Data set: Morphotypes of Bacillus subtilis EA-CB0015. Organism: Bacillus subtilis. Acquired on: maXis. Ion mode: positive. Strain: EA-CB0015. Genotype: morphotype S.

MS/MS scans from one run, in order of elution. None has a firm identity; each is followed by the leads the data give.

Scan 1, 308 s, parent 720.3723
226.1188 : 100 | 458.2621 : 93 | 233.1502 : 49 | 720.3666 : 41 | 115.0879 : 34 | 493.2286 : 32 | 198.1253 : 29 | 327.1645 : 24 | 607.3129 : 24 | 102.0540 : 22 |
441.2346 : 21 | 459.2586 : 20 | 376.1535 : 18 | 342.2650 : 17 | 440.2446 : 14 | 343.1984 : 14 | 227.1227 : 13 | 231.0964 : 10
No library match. No confident formula. Fragments with one fitting formula: 115.0879 C5H11N2O+, 102.0540 C4H8NO2+.

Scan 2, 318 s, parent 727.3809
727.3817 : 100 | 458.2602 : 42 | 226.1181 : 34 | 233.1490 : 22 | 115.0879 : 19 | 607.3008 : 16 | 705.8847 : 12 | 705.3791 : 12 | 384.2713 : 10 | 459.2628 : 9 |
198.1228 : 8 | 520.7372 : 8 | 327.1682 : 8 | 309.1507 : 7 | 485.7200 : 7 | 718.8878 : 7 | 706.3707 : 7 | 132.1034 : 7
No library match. No confident formula. Fragments with one fitting formula: 132.1034 C6H14NO2+, 115.0879 C5H11N2O+.

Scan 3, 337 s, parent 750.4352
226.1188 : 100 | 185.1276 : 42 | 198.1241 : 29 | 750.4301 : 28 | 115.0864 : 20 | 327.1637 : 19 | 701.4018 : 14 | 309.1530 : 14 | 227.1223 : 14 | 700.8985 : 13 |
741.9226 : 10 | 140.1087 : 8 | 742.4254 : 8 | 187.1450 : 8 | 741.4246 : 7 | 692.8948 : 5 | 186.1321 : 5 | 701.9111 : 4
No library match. No confident formula. Fragments with one fitting formula: 140.1087 C8H14NO+, 115.0864 C5H11N2O+.

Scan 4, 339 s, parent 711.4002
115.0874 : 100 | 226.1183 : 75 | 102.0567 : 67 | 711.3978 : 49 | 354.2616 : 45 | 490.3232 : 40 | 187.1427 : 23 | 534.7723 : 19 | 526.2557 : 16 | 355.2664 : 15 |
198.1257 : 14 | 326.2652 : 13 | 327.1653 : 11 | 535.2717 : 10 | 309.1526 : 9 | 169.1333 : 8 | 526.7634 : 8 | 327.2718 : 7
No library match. No confident formula. Fragments with one fitting formula: 115.0874 C5H11N2O+, 102.0567 C4H8NO2+.

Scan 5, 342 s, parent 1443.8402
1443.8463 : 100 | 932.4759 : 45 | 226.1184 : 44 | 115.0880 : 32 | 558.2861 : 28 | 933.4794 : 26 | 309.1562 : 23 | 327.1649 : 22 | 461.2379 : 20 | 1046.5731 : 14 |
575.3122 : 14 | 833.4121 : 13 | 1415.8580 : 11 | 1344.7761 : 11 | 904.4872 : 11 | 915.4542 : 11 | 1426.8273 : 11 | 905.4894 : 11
Tentatively Lyngbyacyclamide A, CCCCCCCC1CC(=O)NC(C(C)C)C(=O)NC(C(O)C(C)C)C(=O)NC(CCO)C(=O)NC(CC(C)C)C(=O)NC(CCC(N)=O)C(=O)N(C)C(C(C)CC)C(=O)NC(C(O)C(N)=O)C(=O)NC(C(C)O)C(=O)N2CCCC2C(=O)NC(Cc2ccccc2)C(=O)NC(C(C)O)C(=O)N1 or a related isomer (C69H114N14O19, [M+H]+). (p = 0.50).
Peak formulas, by exact mass: 1443.8463 = precursor | 1426.8273 = C69H112N13O19+ (loss of NH3) | 1415.8580 = C68H115N14O18+ (loss of CO) | 115.0880 = C5H11N2O+

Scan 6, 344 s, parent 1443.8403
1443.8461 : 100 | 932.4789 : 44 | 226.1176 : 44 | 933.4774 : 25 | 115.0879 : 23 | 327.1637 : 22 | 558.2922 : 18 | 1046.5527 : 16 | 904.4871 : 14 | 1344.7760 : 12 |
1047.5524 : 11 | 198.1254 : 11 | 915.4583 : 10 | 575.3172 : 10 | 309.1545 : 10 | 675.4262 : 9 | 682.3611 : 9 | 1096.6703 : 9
Tentatively Lyngbyacyclamide A, CCCCCCCC1CC(=O)NC(C(C)C)C(=O)NC(C(O)C(C)C)C(=O)NC(CCO)C(=O)NC(CC(C)C)C(=O)NC(CCC(N)=O)C(=O)N(C)C(C(C)CC)C(=O)NC(C(O)C(N)=O)C(=O)NC(C(C)O)C(=O)N2CCCC2C(=O)NC(Cc2ccccc2)C(=O)NC(C(C)O)C(=O)N1 or a related isomer (C69H114N14O19, [M+H]+). (p = 0.50).
Peak formulas, by exact mass: 1443.8461 = precursor | 115.0879 = C5H11N2O+

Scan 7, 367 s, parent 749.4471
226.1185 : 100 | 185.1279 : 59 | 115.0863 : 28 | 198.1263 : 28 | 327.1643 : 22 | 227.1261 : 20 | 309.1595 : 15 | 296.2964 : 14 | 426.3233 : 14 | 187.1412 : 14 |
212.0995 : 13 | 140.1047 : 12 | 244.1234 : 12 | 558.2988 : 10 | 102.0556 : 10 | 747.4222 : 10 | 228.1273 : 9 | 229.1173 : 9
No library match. No confident formula. Fragments with one fitting formula: 115.0863 C5H11N2O+, 102.0556 C4H8NO2+.

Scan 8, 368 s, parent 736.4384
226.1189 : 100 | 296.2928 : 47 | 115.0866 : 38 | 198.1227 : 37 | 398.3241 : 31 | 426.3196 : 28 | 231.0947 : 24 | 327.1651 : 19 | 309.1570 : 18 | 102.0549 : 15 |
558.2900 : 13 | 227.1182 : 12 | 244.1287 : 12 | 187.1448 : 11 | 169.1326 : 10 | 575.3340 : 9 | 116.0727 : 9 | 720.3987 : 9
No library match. No confident formula. Fragments with one fitting formula: 115.0866 C5H11N2O+, 102.0549 C4H8NO2+.

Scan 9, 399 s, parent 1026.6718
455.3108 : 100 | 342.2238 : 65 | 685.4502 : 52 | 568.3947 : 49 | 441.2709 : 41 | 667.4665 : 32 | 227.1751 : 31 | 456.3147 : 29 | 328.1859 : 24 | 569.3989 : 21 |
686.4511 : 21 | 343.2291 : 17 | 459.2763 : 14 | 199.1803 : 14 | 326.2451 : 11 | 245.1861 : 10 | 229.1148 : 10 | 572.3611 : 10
Tentatively CC(C)CCCCCCCC(O)CC(=O)NC(CCC(=O)O)C(=O)NC(CC(C)C)C(=O)NC(CC(C)C)C(=O)NC(C(=O)NC(CC(=O)O)C(=O)NC(CC(C)C)C(=O)NC(CC(C)C)C(=O)O)C(C)C or a related isomer (C51H91N7O14, [M+H]+). Likely class: Carboxylic acids and derivatives. (p = 0.51).
Ranked candidates for C51H91N7O14 [M+H]+: CC(C)CCCCCCCC(O)CC(=O)NC(CCC(=O)O)C(=O)NC(CC(C)C)C(=O)NC(CC(C)C)C(=O)NC(C(=O)NC(CC(=O)O)C(=O)NC(CC(C)C)C(=O)NC(CC(C)C)C(=O)O)C(C)C: 0.31 | other: 0.69
Peak formulas, by exact mass: 326.2451 = C17H32N3O3+ | 245.1861 = C12H25N2O3+ | 229.1148 = C5H17N4O6+ | 227.1751 = C12H23N2O2+ | 199.1803 = C11H23N2O+

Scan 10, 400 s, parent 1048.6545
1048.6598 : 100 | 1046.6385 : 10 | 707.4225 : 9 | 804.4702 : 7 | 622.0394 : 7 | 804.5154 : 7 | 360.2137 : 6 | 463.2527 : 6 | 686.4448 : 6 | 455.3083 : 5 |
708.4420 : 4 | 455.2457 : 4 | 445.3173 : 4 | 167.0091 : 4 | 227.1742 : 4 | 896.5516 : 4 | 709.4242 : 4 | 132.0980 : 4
Ion formula C51H91N7NaO14+; adduct and structure open. Likely class: Carboxylic acids and derivatives. Another ion of the same compound would help confirm this. (p = 0.97)

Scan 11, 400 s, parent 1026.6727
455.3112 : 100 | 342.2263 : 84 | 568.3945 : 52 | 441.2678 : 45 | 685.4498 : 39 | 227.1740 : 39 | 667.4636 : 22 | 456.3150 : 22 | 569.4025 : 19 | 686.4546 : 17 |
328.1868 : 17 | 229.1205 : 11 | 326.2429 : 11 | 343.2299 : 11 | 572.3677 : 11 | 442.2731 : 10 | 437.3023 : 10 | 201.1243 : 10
Tentatively CC(C)CCCCCCCC(O)CC(=O)NC(CCC(=O)O)C(=O)NC(CC(C)C)C(=O)NC(CC(C)C)C(=O)NC(C(=O)NC(CC(=O)O)C(=O)NC(CC(C)C)C(=O)NC(CC(C)C)C(=O)O)C(C)C or a related isomer (C51H91N7O14, [M+H]+). Likely class: Carboxylic acids and derivatives. (p = 0.51).
Ranked candidates for C51H91N7O14 [M+H]+: CC(C)CCCCCCCC(O)CC(=O)NC(CCC(=O)O)C(=O)NC(CC(C)C)C(=O)NC(CC(C)C)C(=O)NC(C(=O)NC(CC(=O)O)C(=O)NC(CC(C)C)C(=O)NC(CC(C)C)C(=O)O)C(C)C: 0.31 | other: 0.69
Peak formulas, by exact mass: 201.1243 = C9H17N2O3+

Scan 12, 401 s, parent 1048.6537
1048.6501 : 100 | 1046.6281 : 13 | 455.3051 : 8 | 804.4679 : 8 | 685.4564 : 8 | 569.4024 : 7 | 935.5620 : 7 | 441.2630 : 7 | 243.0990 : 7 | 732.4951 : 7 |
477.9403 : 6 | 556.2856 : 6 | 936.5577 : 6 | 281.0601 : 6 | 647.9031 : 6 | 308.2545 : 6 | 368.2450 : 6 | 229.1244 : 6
Ion formula C51H91N7NaO14+; adduct and structure open. Likely class: Carboxylic acids and derivatives. Another ion of the same compound would help confirm this. (p = 0.97)

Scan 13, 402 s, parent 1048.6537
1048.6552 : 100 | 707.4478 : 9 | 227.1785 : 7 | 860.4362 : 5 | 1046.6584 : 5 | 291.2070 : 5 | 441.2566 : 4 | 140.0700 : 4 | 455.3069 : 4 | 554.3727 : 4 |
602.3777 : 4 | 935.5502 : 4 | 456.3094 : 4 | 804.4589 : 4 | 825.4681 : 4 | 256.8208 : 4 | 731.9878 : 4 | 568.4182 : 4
Tentatively CC(C)CCCCCCCC(O)CC(=O)NC(CCC(=O)O)C(=O)NC(CC(C)C)C(=O)NC(CC(C)C)C(=O)NC(C(=O)NC(CC(=O)O)C(=O)NC(CC(C)C)C(=O)NC(CC(C)C)C(=O)O)C(C)C or a related isomer (C51H91N7O14, [M+Na]+). Likely class: Carboxylic acids and derivatives. Another ion of the same compound would help confirm this. (p = 0.51)

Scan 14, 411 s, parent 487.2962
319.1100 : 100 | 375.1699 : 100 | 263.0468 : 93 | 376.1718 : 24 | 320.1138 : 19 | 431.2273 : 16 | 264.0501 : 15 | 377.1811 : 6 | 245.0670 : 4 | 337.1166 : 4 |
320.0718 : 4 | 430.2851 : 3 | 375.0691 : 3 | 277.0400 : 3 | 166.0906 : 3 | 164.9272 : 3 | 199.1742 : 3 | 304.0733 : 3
Tentatively CC(C)(C)c1cc2c(c(C(C)(C)C)c1)OP(=O)(O)Oc1c(cc(C(C)(C)C)cc1C(C)(C)C)C2 (C29H43O4P, [M+H]+). (p = 0.56).
Ranked candidates for C29H43O4P [M+H]+: CC(C)(C)c1cc2c(c(C(C)(C)C)c1)OP(=O)(O)Oc1c(cc(C(C)(C)C)cc1C(C)(C)C)C2: 0.56 | other: 0.44
Peak formulas, by exact mass: 375.1699 = C21H28O4P+ | 319.1100 = C17H20O4P+ | 263.0468 = C13H12O4P+

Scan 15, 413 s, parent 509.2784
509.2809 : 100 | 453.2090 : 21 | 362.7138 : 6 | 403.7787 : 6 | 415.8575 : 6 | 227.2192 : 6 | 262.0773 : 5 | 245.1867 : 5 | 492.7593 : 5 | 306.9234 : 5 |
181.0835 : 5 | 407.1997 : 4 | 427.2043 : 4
Tentative composition C29H43NaO4P+. Another ion of the same compound would help confirm this.
